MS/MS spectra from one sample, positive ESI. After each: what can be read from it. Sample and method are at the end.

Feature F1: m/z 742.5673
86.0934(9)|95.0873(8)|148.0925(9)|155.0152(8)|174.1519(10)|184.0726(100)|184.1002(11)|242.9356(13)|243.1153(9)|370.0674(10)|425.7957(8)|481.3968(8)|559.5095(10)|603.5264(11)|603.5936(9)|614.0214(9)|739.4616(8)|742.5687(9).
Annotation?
Best ion formula, uncertain: C40H82NNaO7P+. This ion alone may not settle the call. Estimated probability 0.73. Retention 10.7 min.

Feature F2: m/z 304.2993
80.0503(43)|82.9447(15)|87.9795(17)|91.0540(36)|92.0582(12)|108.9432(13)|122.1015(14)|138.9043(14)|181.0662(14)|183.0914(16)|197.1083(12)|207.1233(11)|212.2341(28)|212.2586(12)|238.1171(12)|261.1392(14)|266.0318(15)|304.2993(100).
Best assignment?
Composition C21H38N+; not identified further. Some main peaks are unassigned, so the spectrum may be mixed. Retention 11.6 min.

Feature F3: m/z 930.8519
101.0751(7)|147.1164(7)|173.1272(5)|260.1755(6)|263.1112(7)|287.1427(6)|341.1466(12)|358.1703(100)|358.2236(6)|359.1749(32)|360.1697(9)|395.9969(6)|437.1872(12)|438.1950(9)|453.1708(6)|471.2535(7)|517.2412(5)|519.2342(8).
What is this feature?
Best ion formula, uncertain: C59H112NO6+. Retention 6.1 min.

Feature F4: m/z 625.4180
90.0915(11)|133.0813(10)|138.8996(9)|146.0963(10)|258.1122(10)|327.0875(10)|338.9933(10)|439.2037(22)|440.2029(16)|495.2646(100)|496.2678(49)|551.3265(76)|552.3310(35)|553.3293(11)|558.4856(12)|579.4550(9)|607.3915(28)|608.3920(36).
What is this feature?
Precursor loses NH3 to 608.3920. Low-mass fragments fit 146.0963 C10H12N+, 90.0915 C4H12NO+. Formula candidates: C37H57N2O6+ (score 0.11, explains 63%). Retention 11.4 min.

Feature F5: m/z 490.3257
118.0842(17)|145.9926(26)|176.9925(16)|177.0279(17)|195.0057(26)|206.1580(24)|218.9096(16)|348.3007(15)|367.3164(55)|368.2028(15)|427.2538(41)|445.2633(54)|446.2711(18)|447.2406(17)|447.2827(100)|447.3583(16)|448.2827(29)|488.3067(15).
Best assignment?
Best ion formula, uncertain: C23H50NNaO6P+. Retention 7.5 min.

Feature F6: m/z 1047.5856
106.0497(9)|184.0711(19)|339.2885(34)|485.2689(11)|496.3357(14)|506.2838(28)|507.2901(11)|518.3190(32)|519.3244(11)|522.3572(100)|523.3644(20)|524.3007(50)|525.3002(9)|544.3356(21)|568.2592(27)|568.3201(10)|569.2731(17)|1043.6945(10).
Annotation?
Best ion formula, uncertain: C48H93N2O18P2+. This ion alone may not settle the call. Some main peaks are unassigned, so the spectrum may be mixed. Retention 6.8 min.

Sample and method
Sample origin: Homo sapiens
Instrument: maXis
Sample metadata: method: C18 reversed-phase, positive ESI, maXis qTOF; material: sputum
Data set: Cross Sectional CF Sputum Samples
MassIVE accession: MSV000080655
